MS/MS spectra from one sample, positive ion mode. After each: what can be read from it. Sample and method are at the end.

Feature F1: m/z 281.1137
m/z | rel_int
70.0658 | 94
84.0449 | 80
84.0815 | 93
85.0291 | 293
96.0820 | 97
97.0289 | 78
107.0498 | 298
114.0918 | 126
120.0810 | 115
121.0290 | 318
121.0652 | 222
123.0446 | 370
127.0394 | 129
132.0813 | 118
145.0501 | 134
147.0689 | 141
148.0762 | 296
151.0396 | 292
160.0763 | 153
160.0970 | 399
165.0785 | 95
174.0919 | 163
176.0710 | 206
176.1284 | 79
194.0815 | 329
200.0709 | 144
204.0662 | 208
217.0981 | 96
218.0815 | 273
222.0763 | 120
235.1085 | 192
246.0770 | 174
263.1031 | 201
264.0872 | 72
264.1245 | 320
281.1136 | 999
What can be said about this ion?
Losses from the precursor: H2O to 263.1031, H2O + NH3 to 246.0770, CH2O2 to 235.1085, CH2O2 + H2O to 217.0981. Main product ions: 194.0815 C10H12NO3+, 160.0970 C7H14NO3+, 123.0446 C7H7O2+. [M+H]+ of C13H16N2O5; a weak lead is NC(=O)CC(NC(Cc1ccccc1)C(=O)O)C(=O)O or something close to it. Class: Carboxylic acids and derivatives. Retention 2.4 min.
Structure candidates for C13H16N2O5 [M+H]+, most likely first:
NC(=O)CC(NC(Cc1ccccc1)C(=O)O)C(=O)O, p=29%
something else, p=71%

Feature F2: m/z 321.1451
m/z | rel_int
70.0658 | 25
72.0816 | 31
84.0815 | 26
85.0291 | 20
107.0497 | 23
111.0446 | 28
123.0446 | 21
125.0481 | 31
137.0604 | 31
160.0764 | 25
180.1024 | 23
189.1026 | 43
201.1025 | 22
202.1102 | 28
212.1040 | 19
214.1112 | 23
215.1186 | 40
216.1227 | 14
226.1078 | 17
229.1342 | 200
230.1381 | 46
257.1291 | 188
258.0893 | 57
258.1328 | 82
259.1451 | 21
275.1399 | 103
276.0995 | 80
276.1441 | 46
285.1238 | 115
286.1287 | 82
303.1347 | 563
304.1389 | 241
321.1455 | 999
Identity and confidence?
Losses from the precursor: H2O to 303.1347, 2 H2O to 285.1238, CH2O2 to 275.1399, CH2O2 + H2O to 257.1291. Ion formula probably C16H21N2O5+. A better scan would help confirm this. Retention 2.3 min.

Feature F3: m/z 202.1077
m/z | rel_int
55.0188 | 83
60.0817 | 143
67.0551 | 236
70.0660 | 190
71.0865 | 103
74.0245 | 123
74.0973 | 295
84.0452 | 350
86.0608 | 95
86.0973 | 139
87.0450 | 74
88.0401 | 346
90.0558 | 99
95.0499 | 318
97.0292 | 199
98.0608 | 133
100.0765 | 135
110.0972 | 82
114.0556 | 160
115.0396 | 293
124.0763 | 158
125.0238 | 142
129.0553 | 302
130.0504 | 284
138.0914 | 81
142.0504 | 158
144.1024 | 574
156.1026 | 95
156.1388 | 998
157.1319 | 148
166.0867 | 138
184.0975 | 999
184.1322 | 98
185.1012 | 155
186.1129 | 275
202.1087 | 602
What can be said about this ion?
Losses from the precursor: H2O to 184.0975, 2 H2O to 166.0867, C5H8O4 to 70.0660. Peaks explained: 184.0975 C9H14NO3+, 144.1024 C7H14NO2+, 84.0452 C4H6NO+. Ion C9H16NO4+, likely [M+H]+ of C9H15NO4; structure open. Retention 2.3 min.

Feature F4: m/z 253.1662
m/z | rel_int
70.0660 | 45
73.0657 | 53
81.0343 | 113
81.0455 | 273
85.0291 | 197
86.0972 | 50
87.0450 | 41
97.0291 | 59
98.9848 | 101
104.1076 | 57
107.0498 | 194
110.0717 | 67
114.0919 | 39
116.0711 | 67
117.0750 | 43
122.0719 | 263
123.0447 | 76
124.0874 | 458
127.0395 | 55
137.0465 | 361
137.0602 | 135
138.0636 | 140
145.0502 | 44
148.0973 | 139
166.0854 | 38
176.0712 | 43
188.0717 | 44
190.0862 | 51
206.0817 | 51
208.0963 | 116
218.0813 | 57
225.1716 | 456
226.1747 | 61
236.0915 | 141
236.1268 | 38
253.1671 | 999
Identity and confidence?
Losses from the precursor: CO to 225.1716. Fragments: 225.1716 C11H21N4O+, 137.0465 C5H5N4O+, 124.0874 C6H10N3+, 81.0455 C4H5N2+. Ion C12H21N4O2+, likely [M+H]+ of C12H20N4O2; structure open. Retention 2.4 min.

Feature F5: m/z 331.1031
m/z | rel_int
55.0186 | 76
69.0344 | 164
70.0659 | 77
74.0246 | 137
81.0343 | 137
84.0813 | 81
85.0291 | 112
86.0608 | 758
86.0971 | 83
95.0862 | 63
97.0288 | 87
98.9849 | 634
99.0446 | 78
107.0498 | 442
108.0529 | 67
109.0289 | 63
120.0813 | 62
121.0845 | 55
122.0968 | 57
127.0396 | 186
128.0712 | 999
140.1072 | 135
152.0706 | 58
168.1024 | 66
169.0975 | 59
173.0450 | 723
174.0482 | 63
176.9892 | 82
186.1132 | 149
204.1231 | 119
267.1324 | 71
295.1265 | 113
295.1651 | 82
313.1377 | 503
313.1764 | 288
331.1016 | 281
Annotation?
Ion formula probably C14H19O9+. This ion alone may not settle the call. Much of the strong signal is not assigned to this ion. Retention 2.3 min.

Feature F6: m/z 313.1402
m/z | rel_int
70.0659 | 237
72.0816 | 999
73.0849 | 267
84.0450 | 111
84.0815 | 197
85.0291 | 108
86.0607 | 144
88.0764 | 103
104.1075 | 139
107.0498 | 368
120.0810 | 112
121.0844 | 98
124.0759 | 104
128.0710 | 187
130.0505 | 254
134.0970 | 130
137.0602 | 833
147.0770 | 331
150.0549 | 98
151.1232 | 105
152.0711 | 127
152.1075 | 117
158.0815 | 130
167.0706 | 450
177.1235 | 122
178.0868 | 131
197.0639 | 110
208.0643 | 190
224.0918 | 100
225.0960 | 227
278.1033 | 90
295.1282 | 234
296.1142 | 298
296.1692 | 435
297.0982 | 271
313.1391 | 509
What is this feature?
Losses from the precursor: NH3 to 296.1142. Low-mass fragments fit 147.0770 C5H11N2O3+, 107.0498 C7H7O+, 72.0816 C4H10N+. No formula scored well. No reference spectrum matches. Retention 2.3 min.

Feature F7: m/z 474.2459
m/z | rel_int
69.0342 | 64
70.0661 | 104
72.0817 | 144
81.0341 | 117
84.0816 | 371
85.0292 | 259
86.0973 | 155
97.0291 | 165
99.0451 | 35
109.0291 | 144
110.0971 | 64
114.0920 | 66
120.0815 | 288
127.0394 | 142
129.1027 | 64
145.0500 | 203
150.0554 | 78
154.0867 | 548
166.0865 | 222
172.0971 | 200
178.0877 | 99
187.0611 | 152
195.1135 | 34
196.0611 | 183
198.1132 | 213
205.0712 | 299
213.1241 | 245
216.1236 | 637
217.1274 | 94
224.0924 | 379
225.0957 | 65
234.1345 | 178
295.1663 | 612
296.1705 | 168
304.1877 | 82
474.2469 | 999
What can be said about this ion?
Low-mass fragments fit 154.0867 C8H12NO2+, 120.0815 C8H10N+, 84.0816 C5H10N+. Often a marker: 120.0815 (phenylalanine immonium), 84.0816 (lysine or pipecolate immonium); isomers are possible. Candidate ion formulas, none certain: C21H36N3O9+ 0.18. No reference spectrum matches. Retention 2.3 min.

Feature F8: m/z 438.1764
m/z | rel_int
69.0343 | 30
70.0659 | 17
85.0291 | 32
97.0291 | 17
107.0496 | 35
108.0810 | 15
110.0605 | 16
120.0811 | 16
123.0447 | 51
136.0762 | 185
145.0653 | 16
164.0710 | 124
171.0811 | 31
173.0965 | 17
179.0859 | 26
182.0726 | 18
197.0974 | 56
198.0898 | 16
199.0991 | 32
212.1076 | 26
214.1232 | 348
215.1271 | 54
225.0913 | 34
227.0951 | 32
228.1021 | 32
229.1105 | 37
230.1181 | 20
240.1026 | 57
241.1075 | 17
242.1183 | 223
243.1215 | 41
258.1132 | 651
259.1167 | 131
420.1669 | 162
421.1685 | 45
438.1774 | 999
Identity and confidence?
Losses from the precursor: H2O to 420.1669, C6H12O6 to 258.1132. Main product ions: 258.1132 C15H16NO3+, 214.1232 C14H16NO+. Ion C21H28NO9+, likely [M+H]+ of C21H27NO9; structure open. Retention 2.3 min.

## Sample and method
Source: Cyrtopodium glutiniferum
Acquired on: Q Exactive Plus
Preparation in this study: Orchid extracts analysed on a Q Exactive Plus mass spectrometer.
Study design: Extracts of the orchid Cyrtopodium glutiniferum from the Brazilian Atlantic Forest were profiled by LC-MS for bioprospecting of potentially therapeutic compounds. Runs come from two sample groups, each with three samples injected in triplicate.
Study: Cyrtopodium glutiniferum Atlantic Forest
